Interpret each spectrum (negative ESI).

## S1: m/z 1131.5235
85.0285/0.42, 89.0234/0.26, 101.0234/0.28, 113.0247/0.39 [C5H5O3-], 131.0352/0.32 [C5H7O4-], 337.1143/0.45 [C13H21O10-],
473.3278/0.26 [C29H45O5-], 635.3808/1.00 [C35H55O10-], 1089.5125/0.22 [C52H81O24-], 1131.5245/0.38 [C54H83O25- (precursor)]
Annotation: [M-H]- of C54H84O25; a weak lead is Ageratoside A5, CC(=O)OC1C(C)OC(OC2C(OC(=O)C34CCC(C)(C)CC3C3=CCC5C6(C)CC(O)C(OC7OC(CO)C(O)C(O)C7O)C(C)(C(=O)O)C6CCC5(C)C3(C)CC4O)OCC(O)C2O)C(O)C1OC1OCC(O)(CO)C1O or something close to it. Class: Prenol lipids. CE 27.5.

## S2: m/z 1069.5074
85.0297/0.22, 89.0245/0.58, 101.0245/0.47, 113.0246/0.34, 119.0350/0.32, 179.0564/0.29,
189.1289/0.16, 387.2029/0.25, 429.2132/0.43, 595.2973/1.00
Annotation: Low-mass fragments fit 119.0350 C4H7O4-, 113.0246 C5H5O3-, 101.0245 C4H5O3-, 89.0245 C3H5O3-, 85.0297 C4H5O2-. No confident formula. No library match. CE 27.5.

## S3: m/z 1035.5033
73.0296/0.17 [C3H5O2-], 85.0296/0.19 [C4H5O2-], 89.0246/0.69 [C3H5O3-], 101.0246/0.42 [C4H5O3-], 103.0403/0.18 [C4H7O3-], 119.0353/0.08 [C4H7O4-],
131.0353/0.24 [C5H7O4-], 149.0458/0.69 [C5H9O5-], 163.0615/1.00 [C6H11O5-], 191.0566/0.10 [C7H11O6-]
Annotation: Likely formula C48H78O21 ([M+HCOO]-, ion C49H79O23-). CE 27.5.

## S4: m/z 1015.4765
71.0138/0.23 [C3H3O2-], 85.0296/0.11 [C4H5O2-], 89.0246/0.18 [C3H5O3-], 101.0246/0.15 [C4H5O3-], 113.0247/0.13 [C5H5O3-], 423.2912/0.21 [C28H39O3-],
467.2802/0.11 [C29H39O5-], 471.3121/0.10 [C29H43O5-], 485.2914/0.52 [C29H41O6-], 1015.4764/1.00 [C49H75O22- (precursor)]
Annotation: Tentative composition C49H75O22-. CE 27.5.

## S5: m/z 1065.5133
85.0296/0.21 [C4H5O2-], 89.0246/0.68 [C3H5O3-], 101.0246/0.47 [C4H5O3-], 103.0402/0.19 [C4H7O3-], 113.0246/0.19 [C5H5O3-], 119.0352/0.30 [C4H7O4-],
161.0457/0.19 [C6H9O5-], 163.0614/0.95 [C6H11O5-], 179.0563/1.00 [C6H11O6-], 221.0668/0.21 [C8H13O7-]
Annotation: Likely formula C49H80O22 ([M+HCOO]-, ion C50H81O24-). CE 27.5.

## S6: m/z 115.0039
59.0138/0.09 [C2H3O2-], 71.0139/1.00 [C3H3O2-], 72.0175/0.04, 87.0090/0.08 [C3H3O3-], 115.0035/0.07 [C4H3O4- (precursor)]
Annotation: Tentatively Fumaric acid, O=C(O)C=CC(=O)O (C4H4O4, [M-H]-). CE 27.5.
Ranked candidates for C4H4O4 [M-H]-: Fumaric acid, O=C(O)C=CC(=O)O: 0.64; 2-formyl-3-hydroxyprop-2-enoic acid, O=CC(=CO)C(=O)O: 0.03; O=CC=C(O)C(=O)O (in silico): 0.03; something else: 0.30

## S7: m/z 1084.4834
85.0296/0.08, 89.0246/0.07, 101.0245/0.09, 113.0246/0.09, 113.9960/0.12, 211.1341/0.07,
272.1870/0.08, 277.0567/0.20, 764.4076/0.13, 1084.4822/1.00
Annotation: Low-mass fragments fit 113.0246 C5H5O3-, 101.0245 C4H5O3-, 89.0246 C3H5O3-, 85.0296 C4H5O2-. No confident formula. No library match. CE 27.5.

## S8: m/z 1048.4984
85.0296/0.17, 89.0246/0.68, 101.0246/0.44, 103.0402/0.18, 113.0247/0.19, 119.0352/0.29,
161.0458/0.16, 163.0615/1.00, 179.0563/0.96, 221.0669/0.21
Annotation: Low-mass fragments fit 163.0615 C6H11O5-, 161.0458 C6H9O5-, 119.0352 C4H7O4-, 113.0247 C5H5O3-, 103.0402 C4H7O3-, 101.0246 C4H5O3-, 89.0246 C3H5O3-, 85.0296 C4H5O2-. No confident formula. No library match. CE 27.5.

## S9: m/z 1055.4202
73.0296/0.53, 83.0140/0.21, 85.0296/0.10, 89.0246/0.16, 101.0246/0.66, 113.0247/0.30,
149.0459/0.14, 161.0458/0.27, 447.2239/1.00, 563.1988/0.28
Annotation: Low-mass fragments fit 161.0458 C6H9O5-, 149.0459 C5H9O5-, 113.0247 C5H5O3-, 101.0246 C4H5O3-, 89.0246 C3H5O3-, 85.0296 C4H5O2-, 83.0140 C4H3O2-, 73.0296 C3H5O2-. No confident formula. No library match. CE 27.5.

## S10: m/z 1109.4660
85.0296/0.15 [C4H5O2-], 89.0245/0.14 [C3H5O3-], 101.0246/0.26 [C4H5O3-], 113.0247/0.20 [C5H5O3-], 161.0459/0.17 [C6H9O5-], 179.0563/0.13 [C6H11O6-],
221.0665/0.14 [C8H13O7-], 429.2138/0.15 [C21H33O9-], 549.2563/0.17, 591.2668/1.00
Annotation: Tentative composition C50H77O27-. CE 27.5.

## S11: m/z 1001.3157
133.0297/0.31 [C8H5O2-], 135.0454/0.41 [C8H7O2-], 161.0246/1.00 [C9H5O3-], 179.0351/0.30 [C9H7O4-], 323.0774/0.48 [C15H15O8-], 485.1308/0.12 [C21H25O13-],
533.1670/0.20, 615.2085/0.51 [C31H35O13-], 777.2622/0.66 [C37H45O18-], 778.2650/0.14
Annotation: Likely formula C44H58O26 ([M-H]-, ion C44H57O26-). CE 27.5.

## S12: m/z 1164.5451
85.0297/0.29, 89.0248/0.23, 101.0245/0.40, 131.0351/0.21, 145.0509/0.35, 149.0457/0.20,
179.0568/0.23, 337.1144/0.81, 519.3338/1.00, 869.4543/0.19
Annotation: Low-mass fragments fit 149.0457 C5H9O5-, 145.0509 C6H9O4-, 131.0351 C5H7O4-, 101.0245 C4H5O3-, 89.0248 C3H5O3-, 85.0297 C4H5O2-. No confident formula. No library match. CE 27.5.

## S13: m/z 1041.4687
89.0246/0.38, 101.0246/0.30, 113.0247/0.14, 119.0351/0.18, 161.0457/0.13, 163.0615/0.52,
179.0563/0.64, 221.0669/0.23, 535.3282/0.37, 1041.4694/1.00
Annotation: Low-mass fragments fit 163.0615 C6H11O5-, 161.0457 C6H9O5-, 119.0351 C4H7O4-, 113.0247 C5H5O3-, 101.0246 C4H5O3-, 89.0246 C3H5O3-. No confident formula. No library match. CE 27.5.

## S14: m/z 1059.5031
85.0296/0.08 [C4H5O2-], 89.0246/0.13 [C3H5O3-], 101.0246/0.12 [C4H5O3-], 113.0247/0.09 [C5H5O3-], 407.2957/0.10 [C28H39O2-], 473.3278/0.16 [C29H45O5-],
635.3807/1.00 [C35H55O10-], 636.3843/0.14, 677.3882/0.09, 751.3924/0.14 [C39H59O14-]
Annotation: Tentative composition C51H79O23-. CE 27.5.
Ranked candidates for C51H80O23 [M-H]-: CC1(C)CCC2(C(=O)OC3OCC(OC4OCC(O)C(O)C4O)C(O)C3O)CCC3(C)C(=CCC4C5(C)CC(O)C(OC6OC(C(=O)O)C(O)C(OC7OCC(O)C(O)C7O)C6O)C(C)(CO)C5CCC43C)C2C1: 0.07; CC1(C)CCC2(C(=O)OC3OCC(OC4OCC(O)C(O)C4O)C(O)C3O)CCC3(C)C(=CCC4C5(C)CC(O)C(OC6OC(C(=O)O)C(OC7OCC(O)C(O)C7O)C(O)C6O)C(C)(CO)C5CCC43C)C2C1: 0.03; something else: 0.90

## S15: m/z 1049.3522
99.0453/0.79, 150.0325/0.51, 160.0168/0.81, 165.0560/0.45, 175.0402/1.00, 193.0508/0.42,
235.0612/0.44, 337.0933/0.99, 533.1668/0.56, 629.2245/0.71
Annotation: Low-mass fragments fit 99.0453 C5H7O2-. No confident formula. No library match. CE 27.5.

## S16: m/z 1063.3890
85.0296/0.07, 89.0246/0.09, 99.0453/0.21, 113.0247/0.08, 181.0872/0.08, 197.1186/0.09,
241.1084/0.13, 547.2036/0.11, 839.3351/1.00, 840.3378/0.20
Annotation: Low-mass fragments fit 113.0247 C5H5O3-, 99.0453 C5H7O2-, 89.0246 C3H5O3-, 85.0296 C4H5O2-. No confident formula. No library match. CE 27.5.

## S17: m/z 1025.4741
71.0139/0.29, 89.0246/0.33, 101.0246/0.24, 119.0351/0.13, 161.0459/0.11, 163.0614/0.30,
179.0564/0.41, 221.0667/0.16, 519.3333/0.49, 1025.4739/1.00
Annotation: Low-mass fragments fit 163.0614 C6H11O5-, 161.0459 C6H9O5-, 119.0351 C4H7O4-, 101.0246 C4H5O3-, 89.0246 C3H5O3-, 71.0139 C3H3O2-. No confident formula. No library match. CE 27.5.

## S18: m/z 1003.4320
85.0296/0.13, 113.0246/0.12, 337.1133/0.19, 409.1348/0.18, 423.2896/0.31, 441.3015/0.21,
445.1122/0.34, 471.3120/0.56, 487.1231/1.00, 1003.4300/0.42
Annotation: Low-mass fragments fit 113.0246 C5H5O3-, 85.0296 C4H5O2-. No confident formula. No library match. CE 27.5.

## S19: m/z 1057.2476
133.0297/0.04 [C8H5O2-], 151.0040/0.04, 175.0403/0.02, 199.0400/0.02, 284.0329/0.14 [C15H8O6-•], 285.0407/1.00 [C15H9O6-],
286.0444/0.07, 447.0939/0.15 [C21H19O11-], 609.1465/0.48 [C27H29O16-], 610.1500/0.06
Annotation: Tentative composition C48H49O27-. Class: Flavonoids. CE 27.5.

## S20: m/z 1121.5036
85.0296/0.17 [C4H5O2-], 87.0089/0.06 [C3H3O3-], 99.0091/0.04 [C4H3O3-], 113.0246/0.14 [C5H5O3-], 131.0351/0.04 [C5H7O4-], 407.2966/0.05 [C28H39O2-],
487.3062/0.04 [C29H43O6-], 693.3492/0.10 [C36H53O13-], 711.3602/0.23 [C36H55O14-], 1121.5033/1.00 [C52H81O26- (precursor)]
Annotation: Tentative composition C52H81O26-. CE 27.5.

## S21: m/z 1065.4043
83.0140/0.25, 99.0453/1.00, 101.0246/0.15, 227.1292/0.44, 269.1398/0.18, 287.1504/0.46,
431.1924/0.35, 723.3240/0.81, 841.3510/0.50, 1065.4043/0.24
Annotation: Low-mass fragments fit 101.0246 C4H5O3-, 99.0453 C5H7O2-, 83.0140 C4H3O2-. No confident formula. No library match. CE 27.5.

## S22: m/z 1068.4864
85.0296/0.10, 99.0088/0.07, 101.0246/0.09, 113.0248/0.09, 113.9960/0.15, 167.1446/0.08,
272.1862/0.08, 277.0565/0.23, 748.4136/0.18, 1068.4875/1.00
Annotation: Low-mass fragments fit 167.1446 C11H19O-, 113.0248 C5H5O3-, 101.0246 C4H5O3-, 99.0088 C4H3O3-, 85.0296 C4H5O2-. No confident formula. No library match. CE 27.5.

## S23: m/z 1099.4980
85.0296/0.09 [C4H5O2-], 113.0249/0.06 [C5H5O3-], 379.3008/0.06 [C27H39O-], 391.3008/0.10 [C28H39O-], 423.2911/0.27 [C28H39O3-], 453.3018/0.05 [C29H41O4-],
485.2915/0.32 [C29H41O6-], 515.3015/0.09 [C30H43O7-], 1069.4854/0.13 [C52H77O23-], 1099.4979/1.00 [C53H79O24- (precursor)]
Annotation: Tentative composition C53H79O24-. CE 27.5.

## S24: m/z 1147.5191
85.0296/0.08 [C4H5O2-], 89.0245/0.06 [C3H5O3-], 101.0246/0.06 [C4H5O3-], 337.1144/0.06 [C13H21O10-], 423.2910/0.17 [C28H39O3-], 467.2809/0.08 [C29H39O5-],
485.2914/0.26 [C29H41O6-], 937.4446/0.20 [C47H69O19-], 1117.5082/0.16 [C53H81O25-], 1147.5183/1.00 [C54H83O26- (precursor)]
Annotation: [M-H]- of C54H84O26; a weak lead is CC(=O)OC1C(OC2C(OC(=O)C34CCC(C)(C)CC3C3=CCC5C6(C)CC(O)C(OC7OC(CO)C(O)C(O)C7O)C(CO)(C(=O)O)C6CCC5(C)C3(C)CC4O)OCC(O)C2O)OC(C)C(OC2OCC(O)C(O)C2O)C1O or something close to it. Class: Prenol lipids. CE 27.5.

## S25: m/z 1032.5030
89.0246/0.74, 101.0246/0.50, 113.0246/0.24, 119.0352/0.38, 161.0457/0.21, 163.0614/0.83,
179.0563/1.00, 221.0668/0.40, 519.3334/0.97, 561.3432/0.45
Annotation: Low-mass fragments fit 163.0614 C6H11O5-, 161.0457 C6H9O5-, 119.0352 C4H7O4-, 113.0246 C5H5O3-, 101.0246 C4H5O3-, 89.0246 C3H5O3-. No confident formula. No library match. CE 27.5.

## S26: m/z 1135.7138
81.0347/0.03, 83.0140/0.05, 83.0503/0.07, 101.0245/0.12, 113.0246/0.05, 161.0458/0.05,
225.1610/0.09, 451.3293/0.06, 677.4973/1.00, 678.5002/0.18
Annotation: Low-mass fragments fit 101.0245 C4H5O3-, 83.0503 C5H7O-. No confident formula. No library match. CE 27.5.

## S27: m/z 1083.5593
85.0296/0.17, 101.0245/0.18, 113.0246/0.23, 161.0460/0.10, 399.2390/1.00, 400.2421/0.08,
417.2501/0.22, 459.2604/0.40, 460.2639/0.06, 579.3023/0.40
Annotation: Low-mass fragments fit 161.0460 C6H9O5-, 113.0246 C5H5O3-, 101.0245 C4H5O3-, 85.0296 C4H5O2-. No confident formula. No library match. CE 27.5.

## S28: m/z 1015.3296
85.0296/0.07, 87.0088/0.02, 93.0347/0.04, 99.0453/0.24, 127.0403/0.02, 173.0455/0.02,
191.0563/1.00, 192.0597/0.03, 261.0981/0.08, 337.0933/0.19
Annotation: Low-mass fragments fit 99.0453 C5H7O2-, 85.0296 C4H5O2-. No confident formula. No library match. CE 27.5.

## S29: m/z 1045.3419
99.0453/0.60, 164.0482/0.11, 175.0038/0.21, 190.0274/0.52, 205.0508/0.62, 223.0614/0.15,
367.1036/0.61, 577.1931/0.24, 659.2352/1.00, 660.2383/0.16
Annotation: Low-mass fragments fit 99.0453 C5H7O2-. No confident formula. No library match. CE 27.5.

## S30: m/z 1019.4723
71.0139/0.26 [C3H3O2-], 85.0296/0.13 [C4H5O2-], 89.0245/0.17 [C3H5O3-], 101.0246/0.22 [C4H5O3-], 113.0246/0.10 [C5H5O3-], 161.0458/0.10 [C6H9O5-],
221.0667/0.11 [C8H13O7-], 483.2755/0.16 [C29H39O6-], 501.2875/0.10 [C29H41O7-], 1019.4720/1.00 [C48H75O23- (precursor)]
Annotation: Likely formula C48H76O23 ([M-H]-, ion C48H75O23-). CE 27.5.

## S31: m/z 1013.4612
71.0139/0.33 [C3H3O2-], 85.0296/0.14 [C4H5O2-], 89.0246/0.22 [C3H5O3-], 101.0245/0.19 [C4H5O3-], 113.0247/0.14 [C5H5O3-], 119.0352/0.10 [C4H7O4-],
439.2857/1.00 [C28H39O4-], 440.2899/0.13, 983.4493/0.14 [C48H71O21-], 1013.4607/0.92 [C49H73O22- (precursor)]
Annotation: Tentative composition C49H73O22-. CE 27.5.

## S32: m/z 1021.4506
71.0139/0.35 [C3H3O2-], 85.0296/0.15 [C4H5O2-], 89.0245/0.13 [C3H5O3-], 101.0246/0.22 [C4H5O3-], 113.0246/0.19 [C5H5O3-], 161.0459/0.18 [C6H9O5-],
221.0670/0.12 [C8H13O7-], 549.2558/0.14, 591.2665/1.00 [C27H43O14-], 592.2700/0.15
Annotation: Tentative composition C47H73O24-. Class: Steroids and steroid derivatives. CE 27.5.

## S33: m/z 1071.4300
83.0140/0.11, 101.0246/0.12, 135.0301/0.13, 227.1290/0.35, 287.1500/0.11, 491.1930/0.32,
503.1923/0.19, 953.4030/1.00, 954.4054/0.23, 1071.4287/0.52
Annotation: Low-mass fragments fit 101.0246 C4H5O3-, 83.0140 C4H3O2-. No confident formula. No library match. CE 27.5.

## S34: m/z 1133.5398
85.0280/0.15, 101.0228/0.15, 113.0227/0.15, 337.1142/0.26 [C13H21O10-], 663.3756/0.14 [C36H55O11-], 681.3858/1.00 [C36H57O12-],
682.3890/0.15, 723.3966/0.32 [C38H59O13-], 1091.5284/0.15 [C52H83O24-], 1133.5400/0.18 [C54H85O25- (precursor)]
Annotation: [M-H]- of C54H86O25; a weak lead is CC(=O)OC1C(O)C(OC2C(OC(=O)C34CCC(C)(C)CC3C3=CCC5C6(C)CC(O)C(OC7OC(CO)C(O)C(O)C7O)C(CO)(CO)C6CCC5(C)C3(C)CC4O)OCC(O)C2O)OC(C)C1OC1OCC(O)C(O)C1O or something close to it. Class: Prenol lipids. CE 27.5.

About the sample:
Organism listed for the study: Platycodon grandiflorus
Acquired on: Q Exactive
Dataset: Reference metabolome of Platycodon grandiflorus, several tissues, redundant spectra removed
